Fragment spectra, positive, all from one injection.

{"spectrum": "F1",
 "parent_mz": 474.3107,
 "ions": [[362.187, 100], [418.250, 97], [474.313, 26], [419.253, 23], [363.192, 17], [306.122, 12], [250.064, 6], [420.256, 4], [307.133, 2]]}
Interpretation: Best ion formula, uncertain: C28H45NO3P+. Retention 1848 s.
Candidates for C28H44NO3P [M+H]+, with the chance of each: CC(C)(C)c1ccc(OP(N)(=O)Oc2ccc(C(C)(C)C)cc2C(C)(C)C)c(C(C)(C)C)c1 (in silico) (0.13); not listed (0.87)

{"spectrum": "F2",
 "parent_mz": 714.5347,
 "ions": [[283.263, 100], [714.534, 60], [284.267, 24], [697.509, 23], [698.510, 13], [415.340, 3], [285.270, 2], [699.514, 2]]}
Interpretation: [M+NH4]+ of C36H72O12; probably CCCCCCCCCCCCCCCC(=O)OCCOCCOCCOCCOCCOCCOCCOCCOCCOCCO or a near isomer. Class: Fatty Acyls. Retention 1860 s.
Candidates for C36H72O12 [M+NH4]+, with the chance of each: CCCCCCCCCCCCCCCC(=O)OCCOCCOCCOCCOCCOCCOCCOCCOCCOCCO (0.71); not listed (0.29)

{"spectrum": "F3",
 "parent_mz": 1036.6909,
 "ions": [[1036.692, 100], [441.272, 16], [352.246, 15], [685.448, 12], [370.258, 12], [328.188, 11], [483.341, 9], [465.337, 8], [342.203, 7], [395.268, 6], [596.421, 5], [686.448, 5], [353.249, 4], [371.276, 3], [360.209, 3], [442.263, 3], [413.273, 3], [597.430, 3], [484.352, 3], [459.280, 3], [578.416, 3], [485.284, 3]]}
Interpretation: Tentatively Pumilacidin B, CC(C)CCCCCCCCCC1CC(=O)NC(CCC(=O)O)C(=O)NC(CC(C)C)C(=O)NC(CC(C)C)C(=O)NC(CC(C)C)C(=O)NC(CC(=O)O)C(=O)NC(CC(C)C)C(=O)NC(C(C)C)C(=O)O1 or a related isomer (C53H93N7O13, [M+H]+). Retention 1861 s.

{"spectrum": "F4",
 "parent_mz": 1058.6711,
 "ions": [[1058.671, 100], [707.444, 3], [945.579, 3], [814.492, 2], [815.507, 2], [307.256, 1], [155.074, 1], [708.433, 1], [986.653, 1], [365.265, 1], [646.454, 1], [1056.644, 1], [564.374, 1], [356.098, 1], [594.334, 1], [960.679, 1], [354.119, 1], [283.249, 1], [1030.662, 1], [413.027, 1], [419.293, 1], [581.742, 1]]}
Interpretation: [M+Na]+ of C53H93N7O13; probably Surfactin C, CC(C)CCCCCCCCCC1CC(O)=NC(CCC(=O)O)C(O)=NC(CC(C)C)C(O)=NC(CC(C)C)C(O)=NC(C(C)C)C(O)=NC(CC(=O)O)C(O)=NC(CC(C)C)C(O)=NC(CC(C)C)C(=O)O1 or a near isomer. Retention 1862 s.
Candidates for C53H93N7O13 [M+Na]+, with the chance of each: Surfactin C, CC(C)CCCCCCCCCC1CC(O)=NC(CCC(=O)O)C(O)=NC(CC(C)C)C(O)=NC(CC(C)C)C(O)=NC(C(C)C)C(O)=NC(CC(=O)O)C(O)=NC(CC(C)C)C(O)=NC(CC(C)C)C(=O)O1 (0.35); not listed (0.65)

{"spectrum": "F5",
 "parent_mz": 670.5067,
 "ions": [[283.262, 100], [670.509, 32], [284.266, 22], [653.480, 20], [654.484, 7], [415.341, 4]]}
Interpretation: Tentatively CCCCCCCCCCCCCCCC(=O)OCCOCCOCCOCCOCCOCCOCCOCCOCCO or a related isomer (C34H68O11, [M+NH4]+). Retention 1864 s.
Candidates for C34H68O11 [M+NH4]+, with the chance of each: CCCCCCCCCCCCCCCC(=O)OCCOCCOCCOCCOCCOCCOCCOCCOCCO (0.70); not listed (0.30)

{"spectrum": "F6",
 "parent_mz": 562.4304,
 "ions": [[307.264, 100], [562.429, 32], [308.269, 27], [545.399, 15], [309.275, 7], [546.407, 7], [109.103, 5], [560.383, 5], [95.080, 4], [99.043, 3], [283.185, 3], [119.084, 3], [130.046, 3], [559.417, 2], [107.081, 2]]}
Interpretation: Tentatively CCCCCC=CCC=CCCCCCCCC(=O)OCCOCCOCCOCCOCCOCCO or a related isomer (C30H56O8, [M+NH4]+). Retention 1867 s.
Candidates for C30H56O8 [M+NH4]+, with the chance of each: CCCCCC=CCC=CCCCCCCCC(=O)OCCOCCOCCOCCOCCOCCO (0.65); not listed (0.35)

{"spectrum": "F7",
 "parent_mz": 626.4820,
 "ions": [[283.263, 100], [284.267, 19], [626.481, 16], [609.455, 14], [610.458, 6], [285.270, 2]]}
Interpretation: [M+NH4]+ of C32H64O10; probably CCCCCCCCCCCCCCCC(=O)OCCOCCOCCOCCOCCOCCOCCOCCO or a near isomer. Retention 1869 s.
Candidates for C32H64O10 [M+NH4]+, with the chance of each: CCCCCCCCCCCCCCCC(=O)OCCOCCOCCOCCOCCOCCOCCOCCO (0.73); not listed (0.27)

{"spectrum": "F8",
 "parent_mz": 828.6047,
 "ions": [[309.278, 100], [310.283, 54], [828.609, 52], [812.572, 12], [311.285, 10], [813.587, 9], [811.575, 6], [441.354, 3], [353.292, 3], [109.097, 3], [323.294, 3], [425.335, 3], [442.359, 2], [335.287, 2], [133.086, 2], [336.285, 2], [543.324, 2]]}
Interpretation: Tentatively CCCCCCCCC=CCCCCCCCC(=O)OCCOCCOCCOCCOCCOCCOCCOCCOCCOCCOCCOCCO or a related isomer (C42H82O14, [M+NH4]+). Retention 1869 s.
Candidates for C42H82O14 [M+NH4]+, with the chance of each: CCCCCCCCC=CCCCCCCCC(=O)OCCOCCOCCOCCOCCOCCOCCOCCOCCOCCOCCOCCO (0.51); CCCCCCCCC=CCCCCCCCC(=O)C(O)COCCOCCOCCOCCOCCOCCOCCOCCOCCOCCOCCO (0.05); not listed (0.44)

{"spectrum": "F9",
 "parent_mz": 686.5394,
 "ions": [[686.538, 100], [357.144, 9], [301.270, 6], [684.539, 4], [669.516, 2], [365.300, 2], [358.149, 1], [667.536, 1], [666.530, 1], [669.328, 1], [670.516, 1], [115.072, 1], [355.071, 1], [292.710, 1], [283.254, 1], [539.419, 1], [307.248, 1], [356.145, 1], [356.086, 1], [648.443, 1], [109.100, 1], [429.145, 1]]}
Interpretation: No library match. Formula: undetermined. Precursor loses HF to 666.530. Retention 1870 s.

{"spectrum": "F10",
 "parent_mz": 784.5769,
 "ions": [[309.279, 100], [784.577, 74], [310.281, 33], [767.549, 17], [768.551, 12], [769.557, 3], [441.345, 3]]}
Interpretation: Likely formula C40H78O13 ([M+NH4]+, ion C40H82NO13+). Retention 1872 s.
Candidates for C40H78O13 [M+NH4]+, with the chance of each: CCCCCCCCC=CCCCCCCCC(=O)OCCOCCOCCOCCOCCOCCOCCOCCOCCOCCOCCO (in silico) (0.20); not listed (0.80)

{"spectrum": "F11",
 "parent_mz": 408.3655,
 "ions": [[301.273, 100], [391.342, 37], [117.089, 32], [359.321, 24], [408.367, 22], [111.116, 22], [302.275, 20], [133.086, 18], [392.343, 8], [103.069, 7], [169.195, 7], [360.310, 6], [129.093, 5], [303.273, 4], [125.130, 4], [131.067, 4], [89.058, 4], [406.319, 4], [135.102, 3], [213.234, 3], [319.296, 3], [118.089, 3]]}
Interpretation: Likely formula C22H46O5 ([M+NH4]+, ion C22H50NO5+). Some main peaks are unassigned, so the spectrum may be mixed. Retention 1881 s.

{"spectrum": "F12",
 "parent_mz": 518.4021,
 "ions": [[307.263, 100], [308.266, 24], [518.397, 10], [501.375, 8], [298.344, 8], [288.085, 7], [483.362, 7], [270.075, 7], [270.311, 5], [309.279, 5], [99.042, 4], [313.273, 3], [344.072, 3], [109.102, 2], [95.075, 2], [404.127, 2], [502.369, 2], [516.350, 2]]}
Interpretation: Likely formula C28H52O7 ([M+NH4]+, ion C28H56NO7+). Some main peaks are unassigned, so the spectrum may be mixed. Retention 1882 s.

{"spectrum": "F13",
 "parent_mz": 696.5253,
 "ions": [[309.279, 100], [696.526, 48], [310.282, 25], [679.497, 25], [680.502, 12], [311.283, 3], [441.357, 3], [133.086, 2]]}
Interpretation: Tentatively CCCCCCCCC=CCCCCCCCC(=O)OCCOCCOCCOCCOCCOCCOCCOCCOCCO or a related isomer (C36H70O11, [M+NH4]+). Class: Fatty Acyls. Retention 1884 s.
Candidates for C36H70O11 [M+NH4]+, with the chance of each: CCCCCCCCC=CCCCCCCCC(=O)OCCOCCOCCOCCOCCOCCOCCOCCOCCO (0.57); not listed (0.43)

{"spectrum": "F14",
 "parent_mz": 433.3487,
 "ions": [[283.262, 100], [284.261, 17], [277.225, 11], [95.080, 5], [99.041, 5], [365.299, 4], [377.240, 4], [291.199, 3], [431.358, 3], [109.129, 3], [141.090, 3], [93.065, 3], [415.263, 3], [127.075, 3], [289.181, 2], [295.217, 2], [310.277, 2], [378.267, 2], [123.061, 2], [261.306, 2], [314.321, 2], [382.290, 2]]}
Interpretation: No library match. Formula candidates: C24H50O4P+, score 0.08. Retention 1885 s.

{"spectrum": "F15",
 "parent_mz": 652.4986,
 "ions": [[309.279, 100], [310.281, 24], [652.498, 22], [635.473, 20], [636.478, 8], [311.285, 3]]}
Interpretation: Tentatively CCCCCCCCC=CCCCCCCCC(=O)OCCOCCOCCOCCOCCOCCOCCOCCO or a related isomer (C34H66O10, [M+NH4]+). Class: Fatty Acyls. Retention 1887 s.
Candidates for C34H66O10 [M+NH4]+, with the chance of each: CCCCCCCCC=CCCCCCCCC(=O)OCCOCCOCCOCCOCCOCCOCCOCCO (0.61); not listed (0.39)

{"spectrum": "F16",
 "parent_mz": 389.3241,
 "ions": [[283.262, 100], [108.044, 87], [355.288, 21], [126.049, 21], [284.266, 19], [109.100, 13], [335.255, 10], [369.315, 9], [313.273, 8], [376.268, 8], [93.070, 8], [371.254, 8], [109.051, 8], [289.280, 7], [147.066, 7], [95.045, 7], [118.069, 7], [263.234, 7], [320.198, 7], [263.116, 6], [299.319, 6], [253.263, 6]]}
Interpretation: Best ion formula, uncertain: C22H45O5+. Some main peaks are unassigned, so the spectrum may be mixed. Retention 1889 s.

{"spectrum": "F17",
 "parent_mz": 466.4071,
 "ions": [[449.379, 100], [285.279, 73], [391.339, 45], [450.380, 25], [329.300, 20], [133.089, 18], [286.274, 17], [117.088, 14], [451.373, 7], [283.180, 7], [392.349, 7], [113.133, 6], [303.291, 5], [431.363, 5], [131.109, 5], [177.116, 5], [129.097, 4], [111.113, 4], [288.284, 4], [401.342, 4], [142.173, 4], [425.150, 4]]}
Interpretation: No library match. Formula: undetermined. Precursor loses NH3 to 449.379. By mass alone: 113.133 C8H17+. Retention 1895 s.

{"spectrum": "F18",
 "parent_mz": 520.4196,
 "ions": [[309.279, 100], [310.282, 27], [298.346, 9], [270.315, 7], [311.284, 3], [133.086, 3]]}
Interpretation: Likely formula C28H54O7 ([M+NH4]+, ion C28H58NO7+). Some main peaks are unassigned, so the spectrum may be mixed. Retention 1899 s.

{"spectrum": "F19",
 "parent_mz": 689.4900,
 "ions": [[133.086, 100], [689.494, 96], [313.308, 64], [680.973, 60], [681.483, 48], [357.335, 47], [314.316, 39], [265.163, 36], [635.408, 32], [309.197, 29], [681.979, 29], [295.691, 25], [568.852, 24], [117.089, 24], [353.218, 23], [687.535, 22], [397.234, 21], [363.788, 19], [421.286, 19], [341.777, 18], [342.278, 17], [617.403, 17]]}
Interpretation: Best ion formula, uncertain: C36H74KO9+. Retention 1899 s.
Candidates for C36H74O9 [M+K]+, with the chance of each: CCCCCCCCCCCCCCCCOCCOCCOCCOCCOCCOCCOCCOCCOCCCC (0.18); CCCCCCCCCCCCCCCCCCOCCOCCOCCOCCOCCOCCOCCOCCOCC (0.17); not listed (0.65)

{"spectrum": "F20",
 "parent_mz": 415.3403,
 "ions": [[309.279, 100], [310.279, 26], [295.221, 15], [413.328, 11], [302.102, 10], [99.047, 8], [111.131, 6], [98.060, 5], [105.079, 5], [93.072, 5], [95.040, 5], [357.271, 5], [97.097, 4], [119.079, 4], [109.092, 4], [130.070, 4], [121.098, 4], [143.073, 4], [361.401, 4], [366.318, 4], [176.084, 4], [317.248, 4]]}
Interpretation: [M+H]+ of C24H46O5; probably 2-[2-(2-hydroxyethoxy)ethoxy]ethyl (Z)-octadec-9-enoate, CCCCCCCCC=CCCCCCCCC(=O)OCCOCCOCCO or a near isomer. Retention 1903 s.
Candidates for C24H46O5 [M+H]+, with the chance of each: 2-[2-(2-hydroxyethoxy)ethoxy]ethyl (Z)-octadec-9-enoate, CCCCCCCCC=CCCCCCCCC(=O)OCCOCCOCCO (0.71); not listed (0.29)

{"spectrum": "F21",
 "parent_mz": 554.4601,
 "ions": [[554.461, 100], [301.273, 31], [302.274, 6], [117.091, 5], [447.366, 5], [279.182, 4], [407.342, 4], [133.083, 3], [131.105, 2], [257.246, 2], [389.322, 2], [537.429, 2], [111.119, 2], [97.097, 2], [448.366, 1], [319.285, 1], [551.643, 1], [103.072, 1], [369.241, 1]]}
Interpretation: Likely formula C29H60O8 ([M+NH4]+, ion C29H64NO8+). Retention 1905 s.

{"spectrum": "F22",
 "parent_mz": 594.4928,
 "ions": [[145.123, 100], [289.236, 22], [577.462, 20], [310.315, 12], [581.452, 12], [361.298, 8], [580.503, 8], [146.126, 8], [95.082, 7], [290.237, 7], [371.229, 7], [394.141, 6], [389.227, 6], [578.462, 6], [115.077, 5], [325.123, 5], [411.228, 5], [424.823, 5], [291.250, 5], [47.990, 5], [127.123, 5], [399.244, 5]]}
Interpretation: Likely formula C32H64O8 ([M+NH4]+, ion C32H68NO8+). This scan alone may not settle the call. Retention 1911 s.
Candidates for C32H64O8 [M+NH4]+, with the chance of each: 1,6,11,16,21,26,31,36-octaoxacyclotetracontane, C1CCOCCCCOCCCCOCCCCOCCCCOCCCCOCCCCOCCCCOC1 (0.31); not listed (0.69)

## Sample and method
Organism or sample type: Bacteria (unidentified marine isolate)
Acquired on: micrOTOF-Q II
Study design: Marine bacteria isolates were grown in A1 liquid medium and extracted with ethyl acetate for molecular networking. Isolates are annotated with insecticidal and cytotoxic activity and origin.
Insecticidal activity class: C
Extract: ethyl acetate
Material: bacterial culture extract
Method: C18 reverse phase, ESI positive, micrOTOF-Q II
Medium: A1 liquid medium
Project: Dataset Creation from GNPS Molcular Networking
